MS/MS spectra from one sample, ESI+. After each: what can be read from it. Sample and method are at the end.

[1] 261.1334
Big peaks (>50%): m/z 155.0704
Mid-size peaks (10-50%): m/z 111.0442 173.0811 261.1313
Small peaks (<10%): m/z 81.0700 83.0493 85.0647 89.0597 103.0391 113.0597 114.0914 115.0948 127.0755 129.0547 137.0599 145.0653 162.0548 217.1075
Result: Probably not a sample metabolite as such: magnesium adduct ion, MgC12H19N3O2+. Eluted at 3.9 min.

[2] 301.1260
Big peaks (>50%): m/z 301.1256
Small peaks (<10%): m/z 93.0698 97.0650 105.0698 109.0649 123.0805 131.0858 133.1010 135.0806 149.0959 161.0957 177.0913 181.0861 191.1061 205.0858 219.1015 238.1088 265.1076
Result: Likely formula C12H22O7 ([M+Na]+, ion C12H22NaO7+). This ion alone may not settle the call. Eluted at 3.9 min.
Peak assignments: 93.0698 C7H9+; 97.0650 C6H9O+; 105.0698 C8H9+; 109.0649 C7H9O+; 123.0805 C8H11O+; 131.0858 C10H11+; 133.1010 C10H13+; 135.0806 C9H11O+; 149.0959 C10H13O+; 161.0957 C11H13O+; 177.0913 C11H13O2+; 181.0861 C10H13O3+; 205.0858 C12H13O3+ (H9NaO4 lost); 301.1256 precursor

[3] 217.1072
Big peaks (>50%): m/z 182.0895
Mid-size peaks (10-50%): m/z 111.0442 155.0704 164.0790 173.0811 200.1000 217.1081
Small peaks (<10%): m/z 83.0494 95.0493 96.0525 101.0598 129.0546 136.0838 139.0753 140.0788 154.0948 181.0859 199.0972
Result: Ion formula probably C10H17O5+. This scan alone may not settle the call. Much of the strong signal is not assigned to this ion. Eluted at 3.9 min.

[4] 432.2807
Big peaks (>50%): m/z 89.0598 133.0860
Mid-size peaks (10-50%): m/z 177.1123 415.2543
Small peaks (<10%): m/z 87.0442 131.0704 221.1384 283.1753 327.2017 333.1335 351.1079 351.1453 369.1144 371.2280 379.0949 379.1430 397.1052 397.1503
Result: Likely Nonaethylene glycol, OCCOCCOCCOCCOCCOCCOCCOCCOCCO (C18H38O10, [M+NH4]+). Class: Organooxygen compounds. Eluted at 3.9 min.
Ranked candidates for C18H38O10 [M+NH4]+: Nonaethylene glycol, OCCOCCOCCOCCOCCOCCOCCOCCOCCO 0.87; other 0.13
Peak assignments: 87.0442 C4H7O2+; 89.0598 C4H9O2+ (piece *CCOCCO); 133.0860 C6H13O3+ (piece *CCOCCOCCO); 177.1123 C8H17O4+ (piece *CCOCCOCCOCCO); 415.2543 C18H39O10+ (NH3 lost)

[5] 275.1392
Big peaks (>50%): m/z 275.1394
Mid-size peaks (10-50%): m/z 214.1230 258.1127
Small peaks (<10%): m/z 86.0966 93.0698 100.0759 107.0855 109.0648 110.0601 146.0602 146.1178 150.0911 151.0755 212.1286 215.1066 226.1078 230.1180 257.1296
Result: The ion is C15H19N2O3+. This scan alone may not settle the call. Eluted at 3.9 min.
Peak assignments: 86.0966 C5H12N+; 93.0698 C7H9+; 100.0759 C5H10NO+; 107.0855 C8H11+; 109.0648 C7H9O+; 110.0601 C6H8NO+; 146.0602 C9H8NO+; 150.0911 C9H12NO+; 151.0755 C9H11O2+; 214.1230 C14H16NO+ (CH3NO2 lost); 215.1066 C14H15O2+ (CH4N2O lost); 230.1180 C14H16NO2+ (CH3NO lost); 257.1296 C15H17N2O2+ (H2O lost); 258.1127 C15H16NO3+ (NH3 lost); 275.1394 precursor

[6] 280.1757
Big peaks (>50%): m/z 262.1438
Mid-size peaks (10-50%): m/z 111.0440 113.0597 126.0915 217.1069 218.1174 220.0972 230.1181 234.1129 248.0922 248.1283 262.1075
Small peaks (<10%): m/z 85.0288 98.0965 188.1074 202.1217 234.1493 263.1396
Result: The ion is C12H26NO6+. This scan alone may not settle the call. Eluted at 4.0 min.

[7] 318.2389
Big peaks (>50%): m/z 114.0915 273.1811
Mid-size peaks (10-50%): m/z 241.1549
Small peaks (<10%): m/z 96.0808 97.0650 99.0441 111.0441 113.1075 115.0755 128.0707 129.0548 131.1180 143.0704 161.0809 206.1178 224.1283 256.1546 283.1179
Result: Likely formula C15H28N2O4 ([M+NH4]+, ion C15H32N3O4+). Eluted at 4.0 min.
Peak assignments: 111.0441 C6H7O2+; 114.0915 C6H12NO+; 131.1180 C6H15N2O+; 241.1549 C12H21N2O3+ (C3H11NO lost); 273.1811 C13H25N2O4+ (C2H7N lost)

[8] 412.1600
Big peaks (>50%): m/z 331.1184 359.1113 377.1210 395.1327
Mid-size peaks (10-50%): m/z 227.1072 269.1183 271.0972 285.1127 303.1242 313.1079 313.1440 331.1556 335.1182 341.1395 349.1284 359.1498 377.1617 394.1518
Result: Likely formula C19H22O9 ([M+NH4]+, ion C19H26NO9+). Eluted at 4.0 min.

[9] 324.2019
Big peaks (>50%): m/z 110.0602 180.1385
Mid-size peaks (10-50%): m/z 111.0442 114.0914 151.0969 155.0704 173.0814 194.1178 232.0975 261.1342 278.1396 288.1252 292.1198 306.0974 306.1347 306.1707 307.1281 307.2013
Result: The ion is C14H30NO7+. This scan alone may not settle the call. Eluted at 4.0 min.
Peak assignments: 111.0442 C6H7O2+; 151.0969 C6H15O4+; 155.0704 C8H11O3+; 173.0814 C8H13O4+; 180.1385 C11H18NO+; 194.1178 C11H16NO2+; 261.1342 C12H21O6+ (C2H9NO lost)

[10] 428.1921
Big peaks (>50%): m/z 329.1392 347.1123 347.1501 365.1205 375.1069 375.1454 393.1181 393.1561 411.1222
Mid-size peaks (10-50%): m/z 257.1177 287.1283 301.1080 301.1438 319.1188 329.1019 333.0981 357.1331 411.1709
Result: Likely formula C20H26O9 ([M+NH4]+, ion C20H30NO9+). Eluted at 4.1 min.
Peak assignments: 287.1283 C17H19O4+; 301.1080 C17H17O5+; 301.1438 C18H21O4+; 319.1188 C17H19O6+; 329.1019 C18H17O6+ (C2H13NO3 lost); 329.1392 C19H21O5+ (CH9NO4 lost); 333.0981 C17H17O7+ (C3H13NO2 lost); 347.1123 C18H19O7+ (C2H11NO2 lost); 347.1501 C19H23O6+ (CH7NO3 lost); 357.1331 C20H21O6+ (H9NO3 lost); 375.1454 C20H23O7+ (2 H2O + NH3 lost); 393.1561 C20H25O8+ (H2O + NH3 lost)

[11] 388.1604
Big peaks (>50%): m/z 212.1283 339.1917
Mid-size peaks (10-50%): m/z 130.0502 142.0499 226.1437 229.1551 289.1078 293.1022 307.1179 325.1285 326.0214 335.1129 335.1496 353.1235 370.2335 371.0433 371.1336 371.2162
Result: Ion formula probably C17H26NO9+. Eluted at 4.1 min.
Peak assignments: 130.0502 C5H8NO3+; 142.0499 C6H8NO3+; 212.1283 C11H18NO3+; 226.1437 C12H20NO3+; 289.1078 C16H17O5+ (CH9NO4 lost); 293.1022 C15H17O6+ (C2H9NO3 lost); 307.1179 C16H19O6+ (CH7NO3 lost); 325.1285 C16H21O7+ (CH5NO2 lost); 335.1129 C17H19O7+ (2 H2O + NH3 lost); 353.1235 C17H21O8+ (H2O + NH3 lost); 371.1336 C17H23O9+ (NH3 lost)

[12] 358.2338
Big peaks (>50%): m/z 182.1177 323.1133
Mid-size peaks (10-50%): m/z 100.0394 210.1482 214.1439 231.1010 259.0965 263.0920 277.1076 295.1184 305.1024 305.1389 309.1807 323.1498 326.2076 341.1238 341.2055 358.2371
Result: The ion is C17H32N3O5+. This scan alone may not settle the call. Eluted at 4.1 min.

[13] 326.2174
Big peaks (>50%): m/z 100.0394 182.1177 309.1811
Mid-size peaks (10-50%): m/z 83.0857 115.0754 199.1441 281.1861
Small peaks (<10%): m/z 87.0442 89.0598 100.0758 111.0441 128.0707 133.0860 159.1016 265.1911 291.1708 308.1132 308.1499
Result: The ion is C14H32NO7+. Eluted at 4.1 min.

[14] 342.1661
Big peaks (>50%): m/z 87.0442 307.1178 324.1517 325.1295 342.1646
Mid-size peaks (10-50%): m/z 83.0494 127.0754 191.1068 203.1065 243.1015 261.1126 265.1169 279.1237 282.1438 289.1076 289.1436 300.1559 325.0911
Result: The ion is C15H24N3O6+. This scan alone may not settle the call. Eluted at 4.1 min.

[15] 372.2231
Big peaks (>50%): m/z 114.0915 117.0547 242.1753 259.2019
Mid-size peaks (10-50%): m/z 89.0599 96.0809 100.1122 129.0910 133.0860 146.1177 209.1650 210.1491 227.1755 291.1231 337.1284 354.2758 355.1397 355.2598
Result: The ion is C15H34NO9+. Class: Carboxylic acids and derivatives. This scan alone may not settle the call. Eluted at 4.2 min.
Peak assignments: 89.0599 C4H9O2+; 117.0547 C5H9O3+; 129.0910 C7H13O2+; 133.0860 C6H13O3+; 210.1491 C12H20NO2+; 242.1753 C13H24NO3+

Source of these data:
Source given for the study: environmental samples
MS platform: Q Exactive
This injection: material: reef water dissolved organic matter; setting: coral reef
Data set: Moorea2021 Diel PearlJam Recharge
MassIVE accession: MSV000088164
